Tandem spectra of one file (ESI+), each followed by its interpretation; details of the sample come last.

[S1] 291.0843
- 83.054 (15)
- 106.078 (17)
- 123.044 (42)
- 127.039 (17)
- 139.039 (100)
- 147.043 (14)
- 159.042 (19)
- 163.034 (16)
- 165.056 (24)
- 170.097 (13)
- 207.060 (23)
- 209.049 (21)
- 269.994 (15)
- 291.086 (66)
Precursor loses C5H8O4 to 159.042. By mass alone: 170.097 C12H12N+, 139.039 C7H7O3+. Formula: undetermined. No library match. tR 0.8 min.

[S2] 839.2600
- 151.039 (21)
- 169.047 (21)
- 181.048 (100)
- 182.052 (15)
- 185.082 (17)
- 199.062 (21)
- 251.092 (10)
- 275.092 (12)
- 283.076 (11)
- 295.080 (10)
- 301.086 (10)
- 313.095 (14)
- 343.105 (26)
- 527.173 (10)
C38H47O21+; most likely C38H46O21 as [M+H]+. No structure assigned. tR 3.5 min.

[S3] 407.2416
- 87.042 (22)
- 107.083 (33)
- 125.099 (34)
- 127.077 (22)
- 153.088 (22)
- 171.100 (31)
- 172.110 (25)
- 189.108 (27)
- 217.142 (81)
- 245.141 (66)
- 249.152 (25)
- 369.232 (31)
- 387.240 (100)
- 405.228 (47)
Formula: undetermined. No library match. tR 4.4 min.

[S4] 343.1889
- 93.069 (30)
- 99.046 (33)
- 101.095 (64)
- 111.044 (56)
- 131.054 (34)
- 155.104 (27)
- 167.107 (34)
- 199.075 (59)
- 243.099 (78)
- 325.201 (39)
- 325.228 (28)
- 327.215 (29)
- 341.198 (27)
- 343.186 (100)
Tentative composition C14H32O7P+. This scan alone may not settle the call. tR 4.7 min.

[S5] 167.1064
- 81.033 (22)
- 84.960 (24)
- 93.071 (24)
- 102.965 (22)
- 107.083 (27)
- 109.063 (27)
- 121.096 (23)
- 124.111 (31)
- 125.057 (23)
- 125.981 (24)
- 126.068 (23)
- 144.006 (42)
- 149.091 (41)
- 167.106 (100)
C10H15O2+; most likely C10H14O2 as [M+H]+. No structure assigned. Much of the strong signal is not assigned to this ion. tR 5.2 min.

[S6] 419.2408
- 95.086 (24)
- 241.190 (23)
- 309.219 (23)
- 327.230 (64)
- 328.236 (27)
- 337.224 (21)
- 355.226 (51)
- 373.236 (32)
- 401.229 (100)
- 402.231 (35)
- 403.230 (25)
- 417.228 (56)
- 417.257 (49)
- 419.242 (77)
Precursor loses H2O to 401.229, CH2O2 to 373.236, CH2O2 + H2O to 355.226. By mass alone: 95.086 C7H11+. Formula: undetermined. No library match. tR 5.3 min.

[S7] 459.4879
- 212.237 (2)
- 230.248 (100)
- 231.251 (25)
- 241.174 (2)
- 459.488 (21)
Tentative composition C28H63N2O2+. This scan alone may not settle the call. tR 5.3 min.
Annotated peaks: 230.248 C14H32NO+ | 459.488 C28H63N2O2+ (precursor)

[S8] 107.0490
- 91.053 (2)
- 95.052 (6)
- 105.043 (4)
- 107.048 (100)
Tentative composition C7H7O+. tR 5.8 min.

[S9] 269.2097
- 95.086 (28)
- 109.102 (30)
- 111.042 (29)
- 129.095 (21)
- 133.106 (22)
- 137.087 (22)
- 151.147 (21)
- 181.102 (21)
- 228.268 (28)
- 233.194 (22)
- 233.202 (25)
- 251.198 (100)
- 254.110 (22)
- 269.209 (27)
The ion is C16H29O3+. This scan alone may not settle the call. Much of the strong signal is not assigned to this ion. tR 6.0 min.

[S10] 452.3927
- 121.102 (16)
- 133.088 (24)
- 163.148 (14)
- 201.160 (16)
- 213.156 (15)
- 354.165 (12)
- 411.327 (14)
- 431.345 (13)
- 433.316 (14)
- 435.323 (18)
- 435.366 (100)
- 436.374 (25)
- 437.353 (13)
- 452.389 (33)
Precursor loses NH3 to 435.366. By mass alone: 163.148 C12H19+, 121.102 C9H13+. Formula: undetermined. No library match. tR 7.7 min.

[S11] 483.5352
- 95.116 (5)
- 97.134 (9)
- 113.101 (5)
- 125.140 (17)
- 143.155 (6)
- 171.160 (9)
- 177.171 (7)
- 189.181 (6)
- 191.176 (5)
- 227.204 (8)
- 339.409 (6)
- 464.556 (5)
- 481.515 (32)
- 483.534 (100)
By mass alone: 143.155 C8H19N2+. Formula: undetermined. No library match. tR 8.1 min.

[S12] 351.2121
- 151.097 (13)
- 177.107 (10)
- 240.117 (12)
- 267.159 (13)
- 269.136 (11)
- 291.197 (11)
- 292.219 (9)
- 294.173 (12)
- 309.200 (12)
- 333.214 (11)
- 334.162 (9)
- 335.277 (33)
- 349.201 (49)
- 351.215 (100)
Precursor loses C2H2O to 309.200. Formula: undetermined. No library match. tR 9.4 min.

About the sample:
Listed for the study as a whole: Homo sapiens, environmental samples
MS platform: maXis
Preparation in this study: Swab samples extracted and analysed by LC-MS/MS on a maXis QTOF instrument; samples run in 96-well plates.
Sample: material: house floor surface
Dataset: Amazon skin and environmental samples
MassIVE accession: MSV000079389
